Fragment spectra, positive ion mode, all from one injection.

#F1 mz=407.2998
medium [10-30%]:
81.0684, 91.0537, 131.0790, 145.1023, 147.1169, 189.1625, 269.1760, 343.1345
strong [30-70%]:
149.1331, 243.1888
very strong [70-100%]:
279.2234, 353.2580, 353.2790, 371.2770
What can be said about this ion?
By mass alone: 149.1331 C11H17+, 147.1169 C11H15+, 145.1023 C11H13+. It comes off at 20.1 min.

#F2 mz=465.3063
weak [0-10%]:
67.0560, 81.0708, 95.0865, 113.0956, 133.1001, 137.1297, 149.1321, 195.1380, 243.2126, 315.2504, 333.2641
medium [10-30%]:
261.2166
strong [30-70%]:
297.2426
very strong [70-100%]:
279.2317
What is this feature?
Likely formula C23H44O9 ([M+H]+, ion C23H45O9+). Much of the strong signal is not assigned to this ion. It comes off at 20.1 min.

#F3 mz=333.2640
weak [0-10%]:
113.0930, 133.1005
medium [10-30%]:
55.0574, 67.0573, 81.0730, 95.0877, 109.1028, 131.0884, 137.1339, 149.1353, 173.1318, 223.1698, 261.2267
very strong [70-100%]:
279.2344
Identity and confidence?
Precursor loses 3 H2O to 279.2344. By mass alone: 137.1339 C10H17+. It comes off at 20.1 min.

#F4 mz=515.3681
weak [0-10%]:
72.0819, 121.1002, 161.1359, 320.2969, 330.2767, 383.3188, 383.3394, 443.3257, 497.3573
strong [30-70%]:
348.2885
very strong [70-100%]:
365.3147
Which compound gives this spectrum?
Ranked ion formulas (unconfirmed): C27H51N2O7+, score 0.61. If right, neutral C27H50N2O7, [M+H]+. If C27H51N2O7+: assigned ions: 497.3573 C27H49N2O6+, 365.3147 C22H41N2O2+, 72.0819 C4H10N+. It comes off at 20.1 min.

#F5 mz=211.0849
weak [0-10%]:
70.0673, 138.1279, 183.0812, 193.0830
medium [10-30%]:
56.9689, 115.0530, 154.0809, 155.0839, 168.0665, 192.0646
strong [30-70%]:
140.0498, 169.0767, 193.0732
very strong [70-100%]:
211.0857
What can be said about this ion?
Ion formula C13H11N2O+; adduct and structure open. This scan alone may not settle the call. It comes off at 20.2 min.

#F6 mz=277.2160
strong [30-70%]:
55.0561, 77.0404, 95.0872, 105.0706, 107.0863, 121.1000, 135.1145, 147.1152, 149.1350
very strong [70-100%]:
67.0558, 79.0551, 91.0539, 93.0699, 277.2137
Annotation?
Ranked ion formulas (unconfirmed): C18H29O2+, score 0.55. If C18H29O2+: peaks explained: 107.0863 C8H11+, 105.0706 C8H9+, 93.0699 C7H9+, 91.0539 C7H7+, 79.0551 C6H7+. It comes off at 20.2 min.

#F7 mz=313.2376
strong [30-70%]:
55.0578, 67.0564, 79.0553 [C6H7+], 93.0712 [C7H9+], 105.0696 [C8H9+], 133.1024 [C10H13+], 135.1186, 149.1327 [C11H17+], 171.1173 [C13H15+], 195.1379 [C12H19O2+]
very strong [70-100%]:
81.0715, 91.0545 [C7H7+], 147.1177 [C11H15+], 277.2142
Which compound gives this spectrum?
Likely formula C18H32O4 ([M+H]+, ion C18H33O4+). It comes off at 20.2 min.

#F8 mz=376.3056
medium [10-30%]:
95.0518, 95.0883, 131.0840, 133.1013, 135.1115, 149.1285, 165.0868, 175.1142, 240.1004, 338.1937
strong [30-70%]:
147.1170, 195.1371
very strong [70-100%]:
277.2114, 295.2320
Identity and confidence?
Ion formula probably C20H42NO5+. Much of the strong signal is not assigned to this ion. It comes off at 20.2 min.

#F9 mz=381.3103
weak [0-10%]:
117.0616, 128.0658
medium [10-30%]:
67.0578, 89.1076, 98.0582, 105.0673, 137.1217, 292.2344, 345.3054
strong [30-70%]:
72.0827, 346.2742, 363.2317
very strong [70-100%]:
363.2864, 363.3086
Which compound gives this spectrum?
Precursor loses H2O + NH3 to 346.2742. By mass alone: 89.1076 C4H13N2+. It comes off at 20.3 min.

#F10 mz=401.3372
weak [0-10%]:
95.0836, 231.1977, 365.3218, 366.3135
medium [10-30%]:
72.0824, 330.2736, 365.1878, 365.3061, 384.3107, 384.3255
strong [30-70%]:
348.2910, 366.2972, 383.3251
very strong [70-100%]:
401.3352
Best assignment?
Likely formula C22H44N2O4 ([M+H]+, ion C22H45N2O4+). It comes off at 20.3 min.

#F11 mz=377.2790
weak [0-10%]:
72.0832, 145.1026 [C11H13+], 187.1098
medium [10-30%]:
107.0825 [C3H11N2O2+], 109.1029, 147.0811 [C10H11O+], 169.1064, 201.0903 [C13H13O2+], 243.1681, 253.1584, 271.1608, 271.1750
strong [30-70%]:
342.2401
very strong [70-100%]:
359.2717 [C22H35N2O2+]
What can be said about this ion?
Likely formula C22H36N2O3 ([M+H]+, ion C22H37N2O3+). This scan alone may not settle the call. It comes off at 20.4 min.

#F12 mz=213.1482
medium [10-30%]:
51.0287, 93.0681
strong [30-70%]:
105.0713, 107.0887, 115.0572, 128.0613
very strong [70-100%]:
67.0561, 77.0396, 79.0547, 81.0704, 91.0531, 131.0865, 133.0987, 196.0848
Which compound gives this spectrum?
Ion formula C12H21O3+; adduct and structure open. Another ion of the same compound would help confirm this. It comes off at 20.4 min.

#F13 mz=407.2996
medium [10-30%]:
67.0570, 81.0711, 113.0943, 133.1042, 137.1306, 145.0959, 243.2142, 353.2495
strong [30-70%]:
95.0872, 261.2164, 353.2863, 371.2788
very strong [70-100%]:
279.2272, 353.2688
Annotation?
Precursor loses 2 H2O to 371.2788, 3 H2O to 353.2688. By mass alone: 81.0711 C6H9+. It comes off at 20.5 min.

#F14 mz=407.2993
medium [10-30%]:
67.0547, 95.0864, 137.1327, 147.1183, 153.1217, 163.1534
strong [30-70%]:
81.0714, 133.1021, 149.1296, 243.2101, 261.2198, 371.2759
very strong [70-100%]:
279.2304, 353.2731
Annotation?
By mass alone: 147.1183 C11H15+, 137.1327 C10H17+, 133.1021 C10H13+, 95.0864 C7H11+, 67.0547 C5H7+. It comes off at 20.5 min.

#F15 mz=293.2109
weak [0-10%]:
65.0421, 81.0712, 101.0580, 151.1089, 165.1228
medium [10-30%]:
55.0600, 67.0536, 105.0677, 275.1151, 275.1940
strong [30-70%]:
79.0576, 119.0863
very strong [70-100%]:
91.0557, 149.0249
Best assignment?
By mass alone: 119.0863 C9H11+, 81.0712 C6H9+. It comes off at 20.6 min.

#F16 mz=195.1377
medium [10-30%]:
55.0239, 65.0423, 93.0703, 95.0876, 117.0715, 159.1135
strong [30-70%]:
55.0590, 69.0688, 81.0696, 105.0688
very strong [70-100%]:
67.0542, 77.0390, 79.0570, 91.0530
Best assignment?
Ion formula C12H19O2+; adduct and structure open. Another ion of the same compound would help confirm this. It comes off at 20.6 min.

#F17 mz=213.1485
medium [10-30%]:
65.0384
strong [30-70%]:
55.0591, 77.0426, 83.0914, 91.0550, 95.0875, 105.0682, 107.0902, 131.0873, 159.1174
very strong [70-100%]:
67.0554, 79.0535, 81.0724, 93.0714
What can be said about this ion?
Ion formula C12H21O3+; adduct and structure open. Another ion of the same compound would help confirm this. Much of the strong signal is not assigned to this ion. It comes off at 20.6 min.

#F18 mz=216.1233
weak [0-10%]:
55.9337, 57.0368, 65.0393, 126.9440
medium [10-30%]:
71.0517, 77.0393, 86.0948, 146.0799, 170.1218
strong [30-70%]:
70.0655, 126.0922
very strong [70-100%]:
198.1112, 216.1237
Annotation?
Ion formula probably C10H18NO4+. This spectrum alone may not be enough to confirm it. It comes off at 20.6 min.

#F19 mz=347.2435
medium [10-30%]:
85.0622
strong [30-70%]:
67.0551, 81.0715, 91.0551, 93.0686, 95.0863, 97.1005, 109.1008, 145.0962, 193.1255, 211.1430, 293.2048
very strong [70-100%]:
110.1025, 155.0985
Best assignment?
By mass alone: 97.1005 C7H13+, 95.0863 C7H11+, 91.0551 C7H7+, 67.0551 C5H7+. It comes off at 20.6 min.

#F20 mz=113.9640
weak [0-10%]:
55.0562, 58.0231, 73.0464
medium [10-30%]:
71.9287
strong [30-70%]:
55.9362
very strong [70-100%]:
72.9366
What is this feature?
Reads as inorganic or metal-containing ion. It comes off at 20.7 min.

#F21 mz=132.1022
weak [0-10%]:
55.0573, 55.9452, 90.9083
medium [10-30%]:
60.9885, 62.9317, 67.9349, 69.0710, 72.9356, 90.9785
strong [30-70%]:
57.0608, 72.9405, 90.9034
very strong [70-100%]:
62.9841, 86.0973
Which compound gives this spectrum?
Likely formula C6H13NO2 ([M+H]+, ion C6H14NO2+). Much of the strong signal is not assigned to this ion. It comes off at 20.7 min.

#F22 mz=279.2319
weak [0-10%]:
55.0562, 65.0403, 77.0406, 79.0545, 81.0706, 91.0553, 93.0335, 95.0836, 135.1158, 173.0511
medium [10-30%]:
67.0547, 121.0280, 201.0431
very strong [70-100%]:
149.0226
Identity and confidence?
Ion formula probably C18H31O2+. Another ion of the same compound would help confirm this. Much of the strong signal is not assigned to this ion. It comes off at 20.7 min.

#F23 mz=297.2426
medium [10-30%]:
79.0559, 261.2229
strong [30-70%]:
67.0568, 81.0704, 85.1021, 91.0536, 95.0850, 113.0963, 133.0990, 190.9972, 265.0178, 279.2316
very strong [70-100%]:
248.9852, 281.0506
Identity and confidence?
Ion formula probably C18H33O3+. Much of the strong signal is not assigned to this ion. It comes off at 20.7 min.

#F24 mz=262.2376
weak [0-10%]:
57.0743, 58.0651, 60.0487, 72.0834, 72.9426, 74.0603 [C3H8NO+]
medium [10-30%]:
56.0497 [C3H6N+], 88.0781, 160.9838
very strong [70-100%]:
214.2161 [C13H28NO+], 262.2390 [precursor]
What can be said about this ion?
Tentatively N,N-bis(2-hydroxyethyl)decan-1-amine oxide, CCCCCCCCCC[N+]([O-])(CCO)CCO or a related isomer (C14H31NO3, [M+H]+). It comes off at 20.9 min.
Ranked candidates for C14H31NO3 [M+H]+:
  N,N-bis(2-hydroxyethyl)decan-1-amine oxide, CCCCCCCCCC[N+]([O-])(CCO)CCO (62%)
  other (38%)

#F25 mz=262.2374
weak [0-10%]:
57.0725, 93.0762
medium [10-30%]:
56.9676, 88.0769 [C4H10NO+], 100.9327, 113.0324
strong [30-70%]:
56.0509
very strong [70-100%]:
214.2160 [C13H28NO+], 262.2380 [precursor]
Annotation?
Likely formula C14H31NO3 ([M+H]+, ion C14H32NO3+). This scan alone may not settle the call. It comes off at 20.9 min.
Ranked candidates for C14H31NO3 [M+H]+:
  N,N-bis(2-hydroxyethyl)decan-1-amine oxide, CCCCCCCCCC[N+]([O-])(CCO)CCO (31%)
  other (69%)

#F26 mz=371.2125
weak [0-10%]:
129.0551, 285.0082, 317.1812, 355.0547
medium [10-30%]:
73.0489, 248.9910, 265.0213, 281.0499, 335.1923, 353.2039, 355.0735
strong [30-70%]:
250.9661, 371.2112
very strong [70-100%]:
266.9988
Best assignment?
Precursor loses H2O to 353.2039, 2 H2O to 335.1923. It comes off at 20.9 min.

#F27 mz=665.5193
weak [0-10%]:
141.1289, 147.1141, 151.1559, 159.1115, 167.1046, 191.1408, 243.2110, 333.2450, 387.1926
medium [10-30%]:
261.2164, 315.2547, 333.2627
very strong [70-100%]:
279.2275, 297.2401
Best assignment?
Ion formula C36H73O10+; adduct and structure open. Another ion of the same compound would help confirm this. It comes off at 20.9 min.

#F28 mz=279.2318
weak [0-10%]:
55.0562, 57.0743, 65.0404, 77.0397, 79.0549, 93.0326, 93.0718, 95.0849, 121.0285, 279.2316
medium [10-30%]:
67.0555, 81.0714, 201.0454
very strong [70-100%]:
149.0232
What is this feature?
Ion formula C18H31O2+; adduct and structure open. Possibly formed in the source. Much of the strong signal is not assigned to this ion. It comes off at 21.0 min.

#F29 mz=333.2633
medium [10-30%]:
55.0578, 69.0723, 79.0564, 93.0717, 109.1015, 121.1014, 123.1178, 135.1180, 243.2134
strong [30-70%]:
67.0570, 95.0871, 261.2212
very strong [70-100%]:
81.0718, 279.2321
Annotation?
Likely formula C18H36O5 ([M+H]+, ion C18H37O5+). Much of the strong signal is not assigned to this ion. It comes off at 21.0 min.

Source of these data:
Source given for the study: vinegar
MS platform: Agilent 5977B,  TripleTOF5600
Material: commercial vinegar
Study: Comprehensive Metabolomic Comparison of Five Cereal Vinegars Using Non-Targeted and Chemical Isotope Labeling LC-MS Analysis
